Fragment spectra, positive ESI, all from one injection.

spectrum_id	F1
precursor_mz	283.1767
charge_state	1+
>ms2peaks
(133.087 999) = C6H13O3+ (C6H14O4 lost)
(177.113 221) = C8H17O4+ (C4H10O3 lost)
(283.178 173) = precursor
Assignment: [M+H]+ of C12H26O7; a weak lead is Hexaethylene glycol, OCCOCCOCCOCCOCCOCCO or something close to it. This scan alone may not settle the call. (p = 0.54). Retention time: 2.6 min.
Chance of each structure for C12H26O7 [M+H]+: Hexaethylene glycol, OCCOCCOCCOCCOCCOCCO (31%) | something else (69%)

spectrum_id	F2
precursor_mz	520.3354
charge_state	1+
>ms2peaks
(115.057 323)
(117.091 24)
(131.071 56) = C6H11O3+
(133.087 999) = C6H13O3+ from *CCOCCOCCO
(159.083 207)
(169.865 20)
(175.097 36)
(177.113 262) = C8H17O4+ from *CCOCCOCCOCCO
(189.860 20)
(203.110 105)
(249.052 22)
(283.177 22)
(342.884 22)
(357.792 22)
(384.213 20)
(402.793 23)
(460.301 20)
(498.722 25)
(503.309 40) = C22H47O12+ (NH3 lost)
(503.563 22)
Assignment: [M+NH4]+ of C22H46O12, probably undecaethylene glycol, OCCOCCOCCOCCOCCOCCOCCOCCOCCOCCOCCO. (p = 0.78). Retention time: 2.6 min.
Chance of each structure for C22H46O12 [M+NH4]+: undecaethylene glycol, OCCOCCOCCOCCOCCOCCOCCOCCOCCOCCOCCO (78%) | something else (22%)

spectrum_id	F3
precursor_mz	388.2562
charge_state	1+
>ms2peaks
(115.057 133)
(133.087 999) = C6H13O3+ from *CCOCCOCCO
(159.083 132)
(160.906 27)
(177.113 241) = C8H17O4+ from *CCOCCOCCOCCO
(203.109 69)
(221.139 53)
(283.176 29)
(286.963 27)
(327.201 32)
(332.728 28)
(361.413 25)
(371.231 195)
(376.289 26)
Assignment: [M+NH4]+ of C16H34O9, probably Octaethylene glycol, OCCOCCOCCOCCOCCOCCOCCOCCO. Likely class: Organooxygen compounds. (p = 0.89). Retention time: 2.6 min.
Chance of each structure for C16H34O9 [M+NH4]+: Octaethylene glycol, OCCOCCOCCOCCOCCOCCOCCOCCO (89%) | something else (11%)

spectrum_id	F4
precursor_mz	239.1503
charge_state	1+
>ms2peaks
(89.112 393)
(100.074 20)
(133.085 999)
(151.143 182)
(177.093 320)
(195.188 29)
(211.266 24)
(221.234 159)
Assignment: Composition C10H23O6+; not identified further. This scan alone may not settle the call. Some main peaks are unassigned, so the spectrum may be mixed. Retention time: 2.6 min.

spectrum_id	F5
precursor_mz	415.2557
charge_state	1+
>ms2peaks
(96.966 35)
(117.151 35)
(119.086 500) = C9H11+
(133.087 999) = C6H13O3+ from *CCOCCOCCO
(146.036 44)
(153.836 37)
(159.085 46)
(177.113 206) = C8H17O4+ from *CCOCCOCCOCCO
(221.141 41)
(307.798 40)
(352.069 46)
(357.149 210)
(400.143 44)
Assignment: [M+H]+ of C18H38O10, probably Nonaethylene glycol, OCCOCCOCCOCCOCCOCCOCCOCCOCCO. (p = 0.77). Retention time: 2.4 min.
Chance of each structure for C18H38O10 [M+H]+: Nonaethylene glycol, OCCOCCOCCOCCOCCOCCOCCOCCOCCO (77%) | COCOCOCCCOCOCCCOCOCCCOCCOCCO (4%) | something else (19%)

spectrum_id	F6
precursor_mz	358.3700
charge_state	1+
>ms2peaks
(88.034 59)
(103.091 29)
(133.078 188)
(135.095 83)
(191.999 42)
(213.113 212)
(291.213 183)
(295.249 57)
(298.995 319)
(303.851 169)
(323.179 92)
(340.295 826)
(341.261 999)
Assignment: Tentative composition C22H48NO2+. This scan alone may not settle the call. Some main peaks are unassigned, so the spectrum may be mixed. Retention time: 2.0 min.

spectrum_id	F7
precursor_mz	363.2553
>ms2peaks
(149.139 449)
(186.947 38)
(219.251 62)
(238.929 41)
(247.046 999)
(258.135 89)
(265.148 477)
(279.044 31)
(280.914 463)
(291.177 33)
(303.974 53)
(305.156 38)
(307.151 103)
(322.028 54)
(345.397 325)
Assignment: Tentative composition C22H35O4+. This scan alone may not settle the call. Some main peaks are unassigned, so the spectrum may be mixed. Retention time: 2.0 min.

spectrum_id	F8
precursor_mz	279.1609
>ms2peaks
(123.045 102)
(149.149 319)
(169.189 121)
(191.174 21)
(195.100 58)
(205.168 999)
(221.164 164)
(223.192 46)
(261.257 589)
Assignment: Tentative composition C16H23O4+. This scan alone may not settle the call. Some main peaks are unassigned, so the spectrum may be mixed. Retention time: 1.8 min.

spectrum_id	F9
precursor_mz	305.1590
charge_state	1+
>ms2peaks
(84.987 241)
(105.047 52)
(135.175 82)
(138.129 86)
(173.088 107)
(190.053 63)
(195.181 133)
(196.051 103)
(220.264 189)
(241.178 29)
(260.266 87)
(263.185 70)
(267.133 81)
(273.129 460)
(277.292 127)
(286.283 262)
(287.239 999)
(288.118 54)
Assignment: Tentative composition C12H26NaO7+. This ion alone may not settle the call. Some main peaks are unassigned, so the spectrum may be mixed. Retention time: 2.7 min.

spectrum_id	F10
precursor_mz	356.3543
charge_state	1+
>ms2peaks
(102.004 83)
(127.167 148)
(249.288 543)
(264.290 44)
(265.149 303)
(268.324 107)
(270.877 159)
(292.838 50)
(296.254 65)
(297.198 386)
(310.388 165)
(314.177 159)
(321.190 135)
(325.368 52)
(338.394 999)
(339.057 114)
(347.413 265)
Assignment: Tentative composition C22H46NO2+. This scan alone may not settle the call. Some main peaks are unassigned, so the spectrum may be mixed. Retention time: 2.0 min.

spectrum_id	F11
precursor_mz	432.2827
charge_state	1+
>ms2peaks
(115.057 182)
(133.087 999) = C6H13O3+ from *CCOCCOCCO
(159.083 122)
(175.098 21)
(177.113 262) = C8H17O4+ from *CCOCCOCCOCCO
(203.109 80)
(221.142 34)
(239.153 23)
(371.231 34)
(415.255 88) = C18H39O10+ (NH3 lost)
Assignment: [M+NH4]+ of C18H38O10, probably Nonaethylene glycol, OCCOCCOCCOCCOCCOCCOCCOCCOCCO. Likely class: Organooxygen compounds. (p = 0.90). Retention time: 2.6 min.
Chance of each structure for C18H38O10 [M+NH4]+: Nonaethylene glycol, OCCOCCOCCOCCOCCOCCOCCOCCOCCO (90%) | something else (10%)

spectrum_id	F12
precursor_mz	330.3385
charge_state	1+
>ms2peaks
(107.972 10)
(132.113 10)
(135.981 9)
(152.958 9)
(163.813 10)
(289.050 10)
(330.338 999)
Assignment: Tentative composition C20H44NO2+. This scan alone may not settle the call. Retention time: 2.2 min.

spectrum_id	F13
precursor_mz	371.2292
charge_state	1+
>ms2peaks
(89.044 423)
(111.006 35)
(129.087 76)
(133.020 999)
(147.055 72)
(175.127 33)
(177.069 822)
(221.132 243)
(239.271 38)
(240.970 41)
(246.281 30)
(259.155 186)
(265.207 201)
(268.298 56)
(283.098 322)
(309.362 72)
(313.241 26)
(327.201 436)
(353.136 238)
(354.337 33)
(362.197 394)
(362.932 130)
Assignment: Composition C16H35O9+; not identified further. This scan alone may not settle the call. Some main peaks are unassigned, so the spectrum may be mixed. Retention time: 2.5 min.

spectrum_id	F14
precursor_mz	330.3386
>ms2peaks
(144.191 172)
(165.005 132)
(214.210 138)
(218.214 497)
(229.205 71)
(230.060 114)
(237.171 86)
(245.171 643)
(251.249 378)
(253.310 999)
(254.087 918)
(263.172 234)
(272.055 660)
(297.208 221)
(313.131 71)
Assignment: Tentative composition C20H44NO2+. This scan alone may not settle the call. Some main peaks are unassigned, so the spectrum may be mixed. Retention time: 2.0 min.

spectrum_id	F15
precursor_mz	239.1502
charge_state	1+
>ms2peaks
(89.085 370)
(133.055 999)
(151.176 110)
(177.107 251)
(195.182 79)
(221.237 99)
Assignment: Composition C10H23O6+; not identified further. This scan alone may not settle the call. Some main peaks are unassigned, so the spectrum may be mixed. Retention time: 2.4 min.

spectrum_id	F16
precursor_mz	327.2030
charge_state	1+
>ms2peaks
(98.985 220)
(128.956 38)
(133.086 999) = C6H13O3+ (C8H18O5 lost)
(177.113 160) = C8H17O4+ (C6H14O4 lost)
(190.771 45)
(286.277 43)
(288.020 39)
(316.134 34)
(327.207 70)
Assignment: Tentative composition C14H31O8+. This ion alone may not settle the call. (p = 0.57). Retention time: 2.6 min.

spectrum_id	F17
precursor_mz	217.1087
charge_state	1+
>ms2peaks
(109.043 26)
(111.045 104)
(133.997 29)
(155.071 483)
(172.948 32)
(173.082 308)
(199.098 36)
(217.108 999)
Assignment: By mass alone: 173.082 C8H13O4+, 155.071 C8H11O3+, 111.045 C6H7O2+. Retention time: 2.1 min.

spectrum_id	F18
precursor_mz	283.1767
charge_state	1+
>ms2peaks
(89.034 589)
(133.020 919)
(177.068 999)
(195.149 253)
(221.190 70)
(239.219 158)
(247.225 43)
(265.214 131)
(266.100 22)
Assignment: Tentative composition C12H27O7+. This scan alone may not settle the call. Some main peaks are unassigned, so the spectrum may be mixed. Retention time: 2.6 min.

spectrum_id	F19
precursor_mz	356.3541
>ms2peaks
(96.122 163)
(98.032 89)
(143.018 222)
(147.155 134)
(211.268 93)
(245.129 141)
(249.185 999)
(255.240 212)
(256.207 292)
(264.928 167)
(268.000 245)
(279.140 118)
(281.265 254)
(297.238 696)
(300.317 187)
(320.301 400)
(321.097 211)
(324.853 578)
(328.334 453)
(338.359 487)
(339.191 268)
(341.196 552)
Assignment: Tentative composition C22H46NO2+. Some main peaks are unassigned, so the spectrum may be mixed. Retention time: 2.1 min.

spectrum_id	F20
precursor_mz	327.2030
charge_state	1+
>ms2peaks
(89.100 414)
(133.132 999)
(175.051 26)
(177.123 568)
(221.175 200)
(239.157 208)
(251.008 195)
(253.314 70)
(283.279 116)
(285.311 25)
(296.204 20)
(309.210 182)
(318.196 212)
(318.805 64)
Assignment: Composition C14H31O8+; not identified further. This scan alone may not settle the call. Some main peaks are unassigned, so the spectrum may be mixed. Retention time: 2.6 min.

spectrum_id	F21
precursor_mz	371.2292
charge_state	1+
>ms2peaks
(96.865 28)
(133.087 999) = C6H13O3+
(153.842 32)
(177.113 194) = C8H17O4+ (C8H18O5 lost)
(220.843 26)
(304.784 28)
(310.203 43)
(311.252 28)
(333.290 28)
Assignment: Tentatively Octaethylene glycol, OCCOCCOCCOCCOCCOCCOCCOCCO (C16H34O9, [M+H]+). (p = 0.66). Retention time: 2.5 min.
Chance of each structure for C16H34O9 [M+H]+: Octaethylene glycol, OCCOCCOCCOCCOCCOCCOCCOCCO (66%) | CCOCCOCCOCCOOCCOCCOCCOCCO (3%) | something else (31%)

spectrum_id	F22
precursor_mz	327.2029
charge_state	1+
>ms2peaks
(98.985 101)
(133.087 999) = C6H13O3+ (C8H18O5 lost)
(177.113 176) = C8H17O4+ (C6H14O4 lost)
(221.141 32)
(242.069 21)
(266.249 143)
(283.178 37)
(312.113 22)
(323.962 32)
(327.204 62) = precursor
Assignment: Tentatively heptaethylene glycol, OCCOCCOCCOCCOCCOCCOCCO (C14H30O8, [M+H]+). This scan alone may not settle the call. (p = 0.54). Retention time: 2.4 min.
Chance of each structure for C14H30O8 [M+H]+: heptaethylene glycol, OCCOCCOCCOCCOCCOCCOCCO (54%) | something else (46%)

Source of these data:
Source: Homo sapiens
Instrument: LTQ Orbitrap Velos
Material: cells
Treatment: viral protein orf6 plasmid
Time: 48 h
Strain: HEK293T
Data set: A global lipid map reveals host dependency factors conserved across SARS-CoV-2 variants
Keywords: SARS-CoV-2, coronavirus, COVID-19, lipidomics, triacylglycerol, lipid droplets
